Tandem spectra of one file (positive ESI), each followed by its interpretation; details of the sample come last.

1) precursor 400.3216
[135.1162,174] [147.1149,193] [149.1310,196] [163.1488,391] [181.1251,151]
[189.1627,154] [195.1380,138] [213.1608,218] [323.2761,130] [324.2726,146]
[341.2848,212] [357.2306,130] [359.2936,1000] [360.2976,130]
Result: Tentative composition C26H42NO2+. This ion alone may not settle the call. Eluted at 8.1 min.

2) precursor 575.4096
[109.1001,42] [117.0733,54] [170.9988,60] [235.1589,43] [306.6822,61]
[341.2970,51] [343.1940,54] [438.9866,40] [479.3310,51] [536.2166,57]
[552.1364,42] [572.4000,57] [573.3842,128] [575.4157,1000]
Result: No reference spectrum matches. No formula scored well. By mass alone: 109.1001 C8H13+. Eluted at 9.1 min.

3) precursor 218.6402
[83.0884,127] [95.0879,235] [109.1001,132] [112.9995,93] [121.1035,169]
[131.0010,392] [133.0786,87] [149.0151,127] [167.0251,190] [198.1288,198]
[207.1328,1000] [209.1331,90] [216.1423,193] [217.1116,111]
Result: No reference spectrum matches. No formula scored well. Eluted at 9.9 min.

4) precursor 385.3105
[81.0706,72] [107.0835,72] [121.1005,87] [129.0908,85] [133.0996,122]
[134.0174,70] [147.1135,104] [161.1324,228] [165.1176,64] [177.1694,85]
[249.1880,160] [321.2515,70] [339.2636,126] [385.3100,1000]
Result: Tentative composition C26H41O2+. A better scan would help confirm this. Eluted at 7.7 min.

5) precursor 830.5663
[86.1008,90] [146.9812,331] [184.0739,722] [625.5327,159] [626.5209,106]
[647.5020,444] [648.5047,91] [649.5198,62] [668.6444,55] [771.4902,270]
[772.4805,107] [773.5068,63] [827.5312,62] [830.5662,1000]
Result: Probably PC 40:8, C48H80NO8P, as [M+H]+. Eluted at 10.9 min.
Peak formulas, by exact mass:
  184.0739: C5H15NO4P+
  771.4902: C45H72O8P+ (C3H9N lost)
  773.5068: C45H74O8P+ (C3H7N lost)
  830.5662: precursor

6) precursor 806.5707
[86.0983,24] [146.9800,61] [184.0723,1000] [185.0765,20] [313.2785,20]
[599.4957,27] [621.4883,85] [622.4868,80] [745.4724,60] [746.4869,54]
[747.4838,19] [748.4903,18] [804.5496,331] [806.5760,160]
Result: Tentatively the lipid PC 38:6 (C46H80NO8P, [M+H]+). A better scan would help confirm this. Eluted at 9.4 min.
Peak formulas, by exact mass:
  184.0723: C5H15NO4P+
  621.4883: C41H65O4+ (C5H16NO4P lost)
  806.5760: precursor

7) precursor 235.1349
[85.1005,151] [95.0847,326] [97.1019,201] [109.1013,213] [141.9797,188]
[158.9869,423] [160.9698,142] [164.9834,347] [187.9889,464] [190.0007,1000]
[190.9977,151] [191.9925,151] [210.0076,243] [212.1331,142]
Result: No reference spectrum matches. No formula scored well. By mass alone: 109.1013 C8H13+, 97.1019 C7H13+, 85.1005 C6H13+. Eluted at 9.6 min.

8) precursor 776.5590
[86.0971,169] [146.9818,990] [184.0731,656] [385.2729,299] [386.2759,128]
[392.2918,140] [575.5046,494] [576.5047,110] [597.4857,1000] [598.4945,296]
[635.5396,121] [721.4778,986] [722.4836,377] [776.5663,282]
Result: Tentative composition C45H79NO7P+. Eluted at 11.3 min.
Peak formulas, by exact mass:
  86.0971: C5H12N+
  184.0731: C5H15NO4P+
  385.2729: C25H37O3+
  635.5396: C43H71O3+ (C2H8NO4P lost)

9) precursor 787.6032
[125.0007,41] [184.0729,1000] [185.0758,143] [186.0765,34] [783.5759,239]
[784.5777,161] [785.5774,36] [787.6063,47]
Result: Ion formula C44H85NO8P+; adduct and structure open. Likely class: Glycerophospholipids. What was isolated is the M+1 isotope of that ion. Eluted at 10.2 min.

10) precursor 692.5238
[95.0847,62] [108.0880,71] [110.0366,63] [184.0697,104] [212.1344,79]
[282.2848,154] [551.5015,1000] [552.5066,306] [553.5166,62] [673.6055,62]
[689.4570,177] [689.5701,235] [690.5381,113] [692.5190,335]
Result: Ion formula C37H75NO8P+; adduct and structure open. Eluted at 11.5 min.

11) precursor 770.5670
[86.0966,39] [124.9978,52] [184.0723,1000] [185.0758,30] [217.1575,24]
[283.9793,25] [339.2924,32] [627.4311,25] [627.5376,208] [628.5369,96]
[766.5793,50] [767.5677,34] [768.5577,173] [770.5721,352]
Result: Tentative composition C43H81NO8P+. Likely class: Glycerophospholipids. A better scan would help confirm this. Eluted at 10.0 min.
Peak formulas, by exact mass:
  184.0723: C5H15NO4P+
  770.5721: precursor

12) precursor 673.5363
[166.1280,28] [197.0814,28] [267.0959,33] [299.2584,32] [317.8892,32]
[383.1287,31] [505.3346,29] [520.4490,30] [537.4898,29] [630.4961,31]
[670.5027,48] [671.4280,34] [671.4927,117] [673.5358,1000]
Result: Tentative composition C42H73O6+. A better scan would help confirm this. Eluted at 11.9 min.

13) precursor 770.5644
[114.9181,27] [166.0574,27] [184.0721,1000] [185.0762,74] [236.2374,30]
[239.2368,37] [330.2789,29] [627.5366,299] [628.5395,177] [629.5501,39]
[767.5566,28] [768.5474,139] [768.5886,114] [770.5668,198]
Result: Tentative composition C43H81NO8P+. Eluted at 11.0 min.
Peak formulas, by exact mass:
  184.0721: C5H15NO4P+
  627.5366: C41H71O4+ (C2H10NO4P lost)
  628.5395: C37H75NO4P+ (C6H6O4 lost)
  770.5668: precursor

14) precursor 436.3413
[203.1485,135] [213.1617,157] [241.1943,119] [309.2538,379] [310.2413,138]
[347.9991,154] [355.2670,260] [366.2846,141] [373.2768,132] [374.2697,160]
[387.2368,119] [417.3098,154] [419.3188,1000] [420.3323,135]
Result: Tentative composition C26H46NO4+. Some main peaks are unassigned, so the spectrum may be mixed. Eluted at 8.2 min.

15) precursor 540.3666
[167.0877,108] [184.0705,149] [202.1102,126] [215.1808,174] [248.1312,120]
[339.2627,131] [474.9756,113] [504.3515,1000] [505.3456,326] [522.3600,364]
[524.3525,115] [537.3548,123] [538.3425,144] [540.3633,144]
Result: Tentative composition C33H50NO5+. Eluted at 7.3 min.

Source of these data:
Organism or sample type: Mus musculus
Acquired on: maXis
Preparation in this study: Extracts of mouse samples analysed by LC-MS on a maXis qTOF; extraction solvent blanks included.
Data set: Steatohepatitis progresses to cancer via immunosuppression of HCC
Keywords: HCC, NAFLD, NASH
Repository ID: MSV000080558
